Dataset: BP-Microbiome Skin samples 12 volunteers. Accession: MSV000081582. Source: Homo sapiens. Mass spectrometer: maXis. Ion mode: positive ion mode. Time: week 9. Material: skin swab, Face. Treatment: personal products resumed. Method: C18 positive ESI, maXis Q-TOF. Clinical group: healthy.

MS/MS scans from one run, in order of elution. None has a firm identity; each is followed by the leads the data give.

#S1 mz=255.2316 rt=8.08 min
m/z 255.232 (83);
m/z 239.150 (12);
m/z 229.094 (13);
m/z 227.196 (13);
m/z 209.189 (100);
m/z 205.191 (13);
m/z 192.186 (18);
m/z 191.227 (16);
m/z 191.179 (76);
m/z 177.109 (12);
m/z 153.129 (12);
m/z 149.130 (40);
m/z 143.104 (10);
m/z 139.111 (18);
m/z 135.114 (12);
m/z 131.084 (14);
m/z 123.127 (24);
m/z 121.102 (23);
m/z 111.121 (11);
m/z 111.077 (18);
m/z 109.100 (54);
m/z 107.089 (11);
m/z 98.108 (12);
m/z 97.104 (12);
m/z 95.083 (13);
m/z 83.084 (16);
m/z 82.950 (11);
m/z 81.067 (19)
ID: Likely the lipid FA 14:1 ethyl ester (C16H30O2, [M+H]+). Estimated probability 0.72.
Peak formulas, by exact mass: 83.084: C6H11+ loss of C10H20O2 | 109.100: C8H13+ loss of C8H18O2 | 121.102: C9H13+ loss of C7H18O2 | 139.111: C9H15O+ loss of C7H16O | 191.179: C14H23+ loss of C2H8O2 | 209.189: C14H25O+ loss of C2H6O | 255.232: C16H31O2+ precursor

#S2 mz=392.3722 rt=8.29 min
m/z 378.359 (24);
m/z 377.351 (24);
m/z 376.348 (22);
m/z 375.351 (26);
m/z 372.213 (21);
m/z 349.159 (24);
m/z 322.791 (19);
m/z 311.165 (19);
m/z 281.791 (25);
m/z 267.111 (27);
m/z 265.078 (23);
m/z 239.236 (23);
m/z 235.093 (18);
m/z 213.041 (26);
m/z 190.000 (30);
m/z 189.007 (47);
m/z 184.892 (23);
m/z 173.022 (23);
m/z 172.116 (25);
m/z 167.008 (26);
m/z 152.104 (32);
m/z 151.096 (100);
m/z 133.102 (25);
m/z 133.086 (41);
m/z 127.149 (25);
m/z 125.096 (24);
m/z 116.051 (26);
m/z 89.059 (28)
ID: Composition C22H50NO4+; not identified further. A better scan would help confirm this.

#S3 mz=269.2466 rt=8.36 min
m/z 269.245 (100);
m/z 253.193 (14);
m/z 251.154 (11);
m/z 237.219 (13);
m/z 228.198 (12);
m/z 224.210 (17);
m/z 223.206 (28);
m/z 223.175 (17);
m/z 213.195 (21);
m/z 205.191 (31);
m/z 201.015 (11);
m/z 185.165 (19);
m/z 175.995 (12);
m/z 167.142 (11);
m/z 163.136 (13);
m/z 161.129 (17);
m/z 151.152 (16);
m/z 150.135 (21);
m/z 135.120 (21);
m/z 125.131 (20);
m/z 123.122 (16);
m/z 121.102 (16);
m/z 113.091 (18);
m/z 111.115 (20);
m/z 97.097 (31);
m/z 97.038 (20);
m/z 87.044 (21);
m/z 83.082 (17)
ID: Tentative composition C17H33O2+. A better scan would help confirm this. Some main peaks are unassigned, so the spectrum may be mixed.

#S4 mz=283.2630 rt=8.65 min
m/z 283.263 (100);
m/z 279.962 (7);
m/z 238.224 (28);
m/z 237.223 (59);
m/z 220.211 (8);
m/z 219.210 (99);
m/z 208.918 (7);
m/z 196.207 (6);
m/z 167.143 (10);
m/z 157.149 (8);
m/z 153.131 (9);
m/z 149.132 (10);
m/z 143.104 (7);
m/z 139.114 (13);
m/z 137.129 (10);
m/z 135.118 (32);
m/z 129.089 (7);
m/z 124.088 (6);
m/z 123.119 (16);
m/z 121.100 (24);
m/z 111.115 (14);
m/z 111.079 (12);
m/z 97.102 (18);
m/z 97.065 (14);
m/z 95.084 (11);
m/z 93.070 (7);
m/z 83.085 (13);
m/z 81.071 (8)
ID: Ion C18H35O2+, likely [M+H]+ of C18H34O2; structure open. Class: Fatty Acyls. Estimated probability 0.84.
Peak formulas, by exact mass: 83.085: C6H11+ | 93.070: C7H9+ loss of C11H26O2 | 97.065: C6H9O+ loss of C12H26O | 97.102: C7H13+ loss of C11H22O2 | 111.079: C7H11O+ loss of C11H24O | 121.100: C9H13+ loss of C9H22O2 | 149.132: C11H17+ loss of C7H18O2 | 167.143: C11H19O+ loss of C7H16O | 219.210: C16H27+ loss of C2H8O2 | 237.223: C16H29O+ loss of C2H6O | 283.263: C18H35O2+ precursor

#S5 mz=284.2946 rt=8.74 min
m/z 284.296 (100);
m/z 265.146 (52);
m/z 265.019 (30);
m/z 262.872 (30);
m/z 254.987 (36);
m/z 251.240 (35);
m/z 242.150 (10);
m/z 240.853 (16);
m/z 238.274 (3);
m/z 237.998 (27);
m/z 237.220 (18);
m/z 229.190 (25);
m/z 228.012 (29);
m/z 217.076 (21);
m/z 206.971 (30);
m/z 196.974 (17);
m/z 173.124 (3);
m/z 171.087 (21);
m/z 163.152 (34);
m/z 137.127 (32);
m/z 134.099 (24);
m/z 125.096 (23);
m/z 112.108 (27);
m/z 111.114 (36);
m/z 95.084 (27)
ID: Tentative composition C18H38NO+. Some main peaks are unassigned, so the spectrum may be mixed.

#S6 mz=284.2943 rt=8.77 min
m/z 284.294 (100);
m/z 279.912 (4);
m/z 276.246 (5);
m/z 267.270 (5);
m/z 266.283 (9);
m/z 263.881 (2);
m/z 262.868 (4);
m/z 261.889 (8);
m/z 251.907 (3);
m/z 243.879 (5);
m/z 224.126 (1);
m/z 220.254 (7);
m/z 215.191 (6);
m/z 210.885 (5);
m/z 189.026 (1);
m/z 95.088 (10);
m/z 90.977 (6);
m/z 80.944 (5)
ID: Composition C18H38NO+; not identified further.

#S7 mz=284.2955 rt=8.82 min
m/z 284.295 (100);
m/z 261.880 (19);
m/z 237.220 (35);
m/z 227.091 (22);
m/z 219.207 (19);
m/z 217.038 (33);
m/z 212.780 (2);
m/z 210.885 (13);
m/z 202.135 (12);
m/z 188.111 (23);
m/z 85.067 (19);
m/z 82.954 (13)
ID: Tentative composition C18H38NO+. Some main peaks are unassigned, so the spectrum may be mixed.

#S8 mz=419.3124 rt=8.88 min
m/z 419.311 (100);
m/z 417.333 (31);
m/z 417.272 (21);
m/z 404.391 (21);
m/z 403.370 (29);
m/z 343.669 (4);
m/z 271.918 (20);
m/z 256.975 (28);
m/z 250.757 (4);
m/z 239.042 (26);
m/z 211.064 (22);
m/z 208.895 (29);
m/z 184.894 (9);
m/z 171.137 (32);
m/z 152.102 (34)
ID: Tentative composition C26H43O4+. A better scan would help confirm this. Some main peaks are unassigned, so the spectrum may be mixed.

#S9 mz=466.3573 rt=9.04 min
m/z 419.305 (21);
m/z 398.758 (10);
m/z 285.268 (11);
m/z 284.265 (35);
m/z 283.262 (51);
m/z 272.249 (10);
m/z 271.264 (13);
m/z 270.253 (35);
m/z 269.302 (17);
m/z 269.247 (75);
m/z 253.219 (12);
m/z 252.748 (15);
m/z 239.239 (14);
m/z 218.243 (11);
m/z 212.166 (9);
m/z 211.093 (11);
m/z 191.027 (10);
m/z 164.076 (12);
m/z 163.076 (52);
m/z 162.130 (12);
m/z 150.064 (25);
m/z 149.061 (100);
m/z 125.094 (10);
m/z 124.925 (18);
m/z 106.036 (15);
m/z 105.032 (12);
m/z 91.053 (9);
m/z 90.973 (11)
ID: Tentative composition C27H48NO5+. A better scan would help confirm this. Estimated probability 0.70.
Peak formulas, by exact mass: 91.053: C7H7+ | 149.061: C9H9O2+ | 163.076: C10H11O2+ | 212.166: C12H22NO2+ | 269.247: C17H33O2+ loss of C10H15NO3 | 271.264: C17H35O2+ loss of C10H13NO3 | 283.262: C18H35O2+ loss of C9H13NO3

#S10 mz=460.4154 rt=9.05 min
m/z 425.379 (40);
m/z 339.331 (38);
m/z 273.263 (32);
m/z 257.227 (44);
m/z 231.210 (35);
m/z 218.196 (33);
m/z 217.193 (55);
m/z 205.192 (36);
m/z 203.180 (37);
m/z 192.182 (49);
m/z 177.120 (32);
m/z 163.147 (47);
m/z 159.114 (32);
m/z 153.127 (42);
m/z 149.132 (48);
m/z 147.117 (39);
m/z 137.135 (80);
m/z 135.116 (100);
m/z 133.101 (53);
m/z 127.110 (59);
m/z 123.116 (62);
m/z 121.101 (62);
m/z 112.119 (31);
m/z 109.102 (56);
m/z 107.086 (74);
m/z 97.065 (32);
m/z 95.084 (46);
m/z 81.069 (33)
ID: Tentative composition C30H54NO2+. Estimated probability 0.86.
Peak formulas, by exact mass: 81.069: C6H9+ | 95.084: C7H11+ | 97.065: C6H9O+ | 107.086: C8H11+ | 109.102: C8H13+ | 121.101: C9H13+ | 123.116: C9H15+ | 133.101: C10H13+ | 135.116: C10H15+ | 147.117: C11H15+ | 149.132: C11H17+ | 153.127: C10H17O+ | 163.147: C12H19+ | 203.180: C15H23+ | 217.193: C16H25+ | 231.210: C17H27+ | 257.227: C19H29+ | 425.379: C30H49O+ loss of H2O + NH3

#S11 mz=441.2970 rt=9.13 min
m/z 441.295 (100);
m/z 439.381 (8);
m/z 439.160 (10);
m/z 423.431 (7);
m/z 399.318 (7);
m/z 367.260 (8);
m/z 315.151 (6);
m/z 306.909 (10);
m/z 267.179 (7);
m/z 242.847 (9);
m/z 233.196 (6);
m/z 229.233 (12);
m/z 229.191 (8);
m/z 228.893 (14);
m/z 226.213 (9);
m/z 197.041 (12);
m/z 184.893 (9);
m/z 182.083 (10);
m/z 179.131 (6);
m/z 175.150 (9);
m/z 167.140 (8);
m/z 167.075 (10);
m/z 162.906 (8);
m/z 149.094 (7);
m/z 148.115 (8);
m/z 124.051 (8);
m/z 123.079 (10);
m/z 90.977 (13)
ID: Tentative composition C26H42NaO4+. This ion alone may not settle the call.

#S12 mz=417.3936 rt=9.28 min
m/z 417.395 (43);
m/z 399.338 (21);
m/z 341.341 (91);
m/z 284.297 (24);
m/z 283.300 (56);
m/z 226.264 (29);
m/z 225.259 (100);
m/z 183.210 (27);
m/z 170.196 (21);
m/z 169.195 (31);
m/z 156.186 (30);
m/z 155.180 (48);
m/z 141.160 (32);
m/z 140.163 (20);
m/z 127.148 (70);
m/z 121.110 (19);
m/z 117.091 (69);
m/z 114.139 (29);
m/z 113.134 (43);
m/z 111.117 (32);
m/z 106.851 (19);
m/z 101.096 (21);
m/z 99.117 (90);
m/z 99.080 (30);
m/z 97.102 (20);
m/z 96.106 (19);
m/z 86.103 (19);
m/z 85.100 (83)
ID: Tentative composition C25H53O4+. This ion alone may not settle the call. Estimated probability 0.62.
Peak formulas, by exact mass: 85.100: C6H13+ | 97.102: C7H13+ | 99.080: C6H11O+ | 99.117: C7H15+ | 101.096: C6H13O+ | 111.117: C8H15+ | 117.091: C6H13O2+ | 127.148: C9H19+ | 155.180: C11H23+ | 169.195: C12H25+ | 183.210: C13H27+ | 225.259: C16H33+ loss of C9H20O4 | 283.300: C19H39O+ loss of C6H14O3 | 341.341: C22H45O2+ loss of C3H8O2 | 417.395: C25H53O4+ precursor

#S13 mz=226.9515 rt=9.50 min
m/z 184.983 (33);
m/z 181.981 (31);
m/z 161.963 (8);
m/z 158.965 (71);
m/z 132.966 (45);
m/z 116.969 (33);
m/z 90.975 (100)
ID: Likely salt cluster ion: C3H3O6Na4+. A better scan would help confirm this. Estimated probability 0.95.

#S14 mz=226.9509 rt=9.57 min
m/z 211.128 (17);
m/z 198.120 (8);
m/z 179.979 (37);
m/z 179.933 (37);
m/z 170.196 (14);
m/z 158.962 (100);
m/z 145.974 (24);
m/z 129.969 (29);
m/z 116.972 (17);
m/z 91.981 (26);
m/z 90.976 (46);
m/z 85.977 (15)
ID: Likely salt cluster ion: C3HO4F3Na3+. A better scan would help confirm this. Estimated probability 0.95.
